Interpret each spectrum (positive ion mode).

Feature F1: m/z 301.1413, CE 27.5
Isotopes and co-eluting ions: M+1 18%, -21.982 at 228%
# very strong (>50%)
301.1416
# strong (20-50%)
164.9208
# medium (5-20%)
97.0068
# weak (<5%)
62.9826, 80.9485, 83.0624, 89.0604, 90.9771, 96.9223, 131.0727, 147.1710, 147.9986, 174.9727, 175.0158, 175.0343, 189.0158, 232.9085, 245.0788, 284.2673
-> Ion formula probably C16H22NaO4+. This scan alone may not settle the call. Eluted at 18.5 min.

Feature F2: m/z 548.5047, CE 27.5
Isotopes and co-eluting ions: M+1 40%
# very strong (>50%)
107.0497 [C7H7O+], 149.0601 [C9H9O2+]
# strong (20-50%)
167.0706 [C9H11O3+]
# medium (5-20%)
57.0708 [C4H9+], 66.0707, 163.1122 [C11H15O+], 216.9232, 218.9202, 226.9520, 227.1284
# weak (<5%)
66.0688, 71.0863 [C5H11+], 80.9487, 82.9457, 85.1019 [C6H13+], 90.9774, 97.0060, 97.0091, 121.0652, 158.9645, 205.1231 [C13H17O2+], 219.1752
-> Likely Irganox 1076, CCCCCCCCCCCCCCCCCCOC(=O)CCc1cc(C(C)(C)C)c(O)c(C(C)(C)C)c1 or a close isomer (C35H62O3, [M+NH4]+). Eluted at 18.5 min.
Chance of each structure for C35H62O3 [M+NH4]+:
- Irganox 1076, CCCCCCCCCCCCCCCCCCOC(=O)CCc1cc(C(C)(C)C)c(O)c(C(C)(C)C)c1 (83%)
- other (17%)

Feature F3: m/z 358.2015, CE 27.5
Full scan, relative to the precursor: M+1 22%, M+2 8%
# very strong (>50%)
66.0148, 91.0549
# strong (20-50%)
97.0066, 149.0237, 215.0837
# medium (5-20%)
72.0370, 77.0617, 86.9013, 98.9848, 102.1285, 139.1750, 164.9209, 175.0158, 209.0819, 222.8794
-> Ion formula probably C21H28NO4+. This scan alone may not settle the call. Much of the strong signal is not assigned to this ion. Eluted at 18.5 min.

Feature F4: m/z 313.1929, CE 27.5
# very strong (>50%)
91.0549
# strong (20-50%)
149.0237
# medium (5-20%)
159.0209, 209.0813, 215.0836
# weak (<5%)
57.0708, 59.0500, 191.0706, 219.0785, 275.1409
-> Small ions: 91.0549 C7H7+. Often a marker: 91.0549 (benzyl or tropylium); isomers are possible. Candidate ion formulas, none certain: C17H30O3P+ 0.30. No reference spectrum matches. The spectrum may be mixed. Eluted at 18.5 min.

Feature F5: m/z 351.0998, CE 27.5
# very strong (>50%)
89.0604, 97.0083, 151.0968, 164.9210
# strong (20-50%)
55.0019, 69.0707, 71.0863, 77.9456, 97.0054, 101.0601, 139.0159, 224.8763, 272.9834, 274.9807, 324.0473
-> Composition C19H20KO4+; not identified further. Another ion of the same compound would help confirm this. The spectrum may be mixed. Eluted at 18.5 min.

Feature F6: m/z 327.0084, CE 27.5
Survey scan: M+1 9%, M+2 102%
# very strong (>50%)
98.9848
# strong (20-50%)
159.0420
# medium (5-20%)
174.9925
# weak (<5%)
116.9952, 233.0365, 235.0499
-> Ion formula probably C9H19Cl3O4P+. Eluted at 18.5 min.

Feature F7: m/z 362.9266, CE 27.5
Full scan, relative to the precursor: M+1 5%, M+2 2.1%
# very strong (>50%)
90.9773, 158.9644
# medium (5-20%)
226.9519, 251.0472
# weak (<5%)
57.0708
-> Probably not a sample metabolite as such: salt cluster ion, C5H5O10Na6+. Eluted at 18.5 min.

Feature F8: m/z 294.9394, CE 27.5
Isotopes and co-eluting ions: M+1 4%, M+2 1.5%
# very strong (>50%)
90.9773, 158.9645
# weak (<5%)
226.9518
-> Reads as inorganic or metal-containing ion. Eluted at 18.5 min.

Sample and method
Organism: Homo sapiens
Mass spectrometer: Thermo Q Exactive Orbitrap
Preparation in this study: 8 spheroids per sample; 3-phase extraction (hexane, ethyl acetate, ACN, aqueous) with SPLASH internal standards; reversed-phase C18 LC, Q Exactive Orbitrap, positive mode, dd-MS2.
Material: Adipocyte spheroids
Time: day 0
Extract: ACN phase
Treatment: adipogenic differentiation cocktail
Method: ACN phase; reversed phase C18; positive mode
Strain: TERT-hWA
Dataset: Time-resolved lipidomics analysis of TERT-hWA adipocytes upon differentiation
